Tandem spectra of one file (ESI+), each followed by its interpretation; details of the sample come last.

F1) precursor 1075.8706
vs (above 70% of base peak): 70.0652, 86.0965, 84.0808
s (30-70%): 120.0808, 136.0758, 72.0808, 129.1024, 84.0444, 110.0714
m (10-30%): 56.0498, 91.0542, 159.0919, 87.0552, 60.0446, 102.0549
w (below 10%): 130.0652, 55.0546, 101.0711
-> Small ions: 159.0919 C10H11N2+, 136.0758 C8H10NO+, 130.0652 C9H8N+, 129.1024 C6H13N2O+, 120.0808 C8H10N+, 110.0714 C5H8N3+, 102.0549 C4H8NO2+, 101.0711 C4H9N2O+, 91.0542 C7H7+, 87.0552 C3H7N2O+, 86.0965 C5H12N+, 84.0808 C5H10N+, 84.0444 C4H6NO+, 72.0808 C4H10N+, 70.0652 C4H8N+, 60.0446 C2H6NO+, 56.0498 C3H6N+, 55.0546 C4H7+. Often a marker: 136.0758 (tyrosine immonium), 120.0808 (phenylalanine immonium), 110.0714 (histidine immonium); isomers are possible. Formula: undetermined. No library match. RT = 5.7 min

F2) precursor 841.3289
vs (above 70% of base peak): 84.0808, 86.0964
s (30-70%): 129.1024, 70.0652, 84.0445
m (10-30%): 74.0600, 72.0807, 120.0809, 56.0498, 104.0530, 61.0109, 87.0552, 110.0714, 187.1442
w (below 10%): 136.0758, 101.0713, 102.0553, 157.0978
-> Small ions: 136.0758 C8H10NO+, 129.1024 C6H13N2O+, 120.0809 C8H10N+, 110.0714 C5H8N3+, 102.0553 C4H8NO2+, 101.0713 C4H9N2O+, 87.0552 C3H7N2O+, 86.0964 C5H12N+, 84.0808 C5H10N+, 84.0445 C4H6NO+, 74.0600 C3H8NO+, 72.0807 C4H10N+, 70.0652 C4H8N+, 56.0498 C3H6N+. Often a marker: 120.0809 (phenylalanine immonium), 86.0964 (leucine or isoleucine immonium), 84.0808 (lysine or pipecolate immonium); isomers are possible. Formula: undetermined. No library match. RT = 6.1 min

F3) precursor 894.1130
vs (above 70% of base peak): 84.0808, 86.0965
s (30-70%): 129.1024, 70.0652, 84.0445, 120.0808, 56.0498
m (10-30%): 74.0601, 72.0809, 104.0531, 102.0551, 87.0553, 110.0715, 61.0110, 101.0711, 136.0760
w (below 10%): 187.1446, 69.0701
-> Small ions: 136.0760 C8H10NO+, 129.1024 C6H13N2O+, 120.0808 C8H10N+, 102.0551 C4H8NO2+, 101.0711 C4H9N2O+, 87.0553 C3H7N2O+, 86.0965 C5H12N+, 84.0808 C5H10N+, 84.0445 C4H6NO+, 74.0601 C3H8NO+, 72.0809 C4H10N+, 70.0652 C4H8N+, 69.0701 C5H9+, 56.0498 C3H6N+. Often a marker: 120.0808 (phenylalanine immonium), 86.0965 (leucine or isoleucine immonium), 84.0808 (lysine or pipecolate immonium); isomers are possible. Formula: undetermined. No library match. RT = 6.0 min

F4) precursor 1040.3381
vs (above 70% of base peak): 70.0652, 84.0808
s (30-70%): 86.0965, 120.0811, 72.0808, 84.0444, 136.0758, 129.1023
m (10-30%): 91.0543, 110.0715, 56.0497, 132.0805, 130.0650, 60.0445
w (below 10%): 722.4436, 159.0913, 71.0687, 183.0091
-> Small ions: 159.0913 C10H11N2+, 136.0758 C8H10NO+, 132.0805 C9H10N+, 130.0650 C9H8N+, 129.1023 C6H13N2O+, 120.0811 C8H10N+, 91.0543 C7H7+, 86.0965 C5H12N+, 84.0808 C5H10N+, 84.0444 C4H6NO+, 72.0808 C4H10N+, 70.0652 C4H8N+, 60.0445 C2H6NO+, 56.0497 C3H6N+. Often a marker: 136.0758 (tyrosine immonium), 120.0811 (phenylalanine immonium), 91.0543 (benzyl or tropylium); isomers are possible. Formula: undetermined. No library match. RT = 5.8 min

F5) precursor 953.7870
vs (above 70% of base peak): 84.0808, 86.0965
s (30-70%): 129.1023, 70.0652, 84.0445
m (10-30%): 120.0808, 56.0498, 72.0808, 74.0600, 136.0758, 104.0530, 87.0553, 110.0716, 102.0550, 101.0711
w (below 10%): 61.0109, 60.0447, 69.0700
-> Small ions: 136.0758 C8H10NO+, 129.1023 C6H13N2O+, 120.0808 C8H10N+, 102.0550 C4H8NO2+, 101.0711 C4H9N2O+, 87.0553 C3H7N2O+, 86.0965 C5H12N+, 84.0808 C5H10N+, 84.0445 C4H6NO+, 74.0600 C3H8NO+, 72.0808 C4H10N+, 70.0652 C4H8N+, 69.0700 C5H9+, 60.0447 C2H6NO+, 56.0498 C3H6N+. Often a marker: 136.0758 (tyrosine immonium), 120.0808 (phenylalanine immonium), 86.0965 (leucine or isoleucine immonium); isomers are possible. Formula: undetermined. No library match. RT = 5.9 min

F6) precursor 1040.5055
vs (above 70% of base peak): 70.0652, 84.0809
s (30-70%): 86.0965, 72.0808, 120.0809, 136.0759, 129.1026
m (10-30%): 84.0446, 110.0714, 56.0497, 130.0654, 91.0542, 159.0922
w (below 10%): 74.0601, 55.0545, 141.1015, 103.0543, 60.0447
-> Small ions: 159.0922 C10H11N2+, 136.0759 C8H10NO+, 130.0654 C9H8N+, 129.1026 C6H13N2O+, 120.0809 C8H10N+, 110.0714 C5H8N3+, 103.0543 C8H7+, 91.0542 C7H7+, 86.0965 C5H12N+, 84.0809 C5H10N+, 84.0446 C4H6NO+, 74.0601 C3H8NO+, 72.0808 C4H10N+, 70.0652 C4H8N+, 60.0447 C2H6NO+, 56.0497 C3H6N+, 55.0545 C4H7+. Often a marker: 136.0759 (tyrosine immonium), 130.0654 (indole methylene), 120.0809 (phenylalanine immonium); isomers are possible. Formula: undetermined. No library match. RT = 5.7 min

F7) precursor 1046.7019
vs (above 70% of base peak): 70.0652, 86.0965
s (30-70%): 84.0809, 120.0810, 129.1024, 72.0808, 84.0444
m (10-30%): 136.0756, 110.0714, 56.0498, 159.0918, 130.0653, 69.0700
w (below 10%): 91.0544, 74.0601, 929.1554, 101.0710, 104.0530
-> Small ions: 159.0918 C10H11N2+, 130.0653 C9H8N+, 129.1024 C6H13N2O+, 120.0810 C8H10N+, 110.0714 C5H8N3+, 101.0710 C4H9N2O+, 91.0544 C7H7+, 86.0965 C5H12N+, 84.0809 C5H10N+, 84.0444 C4H6NO+, 74.0601 C3H8NO+, 72.0808 C4H10N+, 70.0652 C4H8N+, 69.0700 C5H9+, 56.0498 C3H6N+. Often a marker: 120.0810 (phenylalanine immonium), 110.0714 (histidine immonium), 86.0965 (leucine or isoleucine immonium); isomers are possible. Formula: undetermined. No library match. RT = 5.7 min

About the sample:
Species: Mus musculus
Mass spectrometer: Q Exactive
Strain: C57BL/6J
Method: Q Exactive
Material: feces
Project: Hyperglycemic Gut Antibiotic Resilience
Keywords: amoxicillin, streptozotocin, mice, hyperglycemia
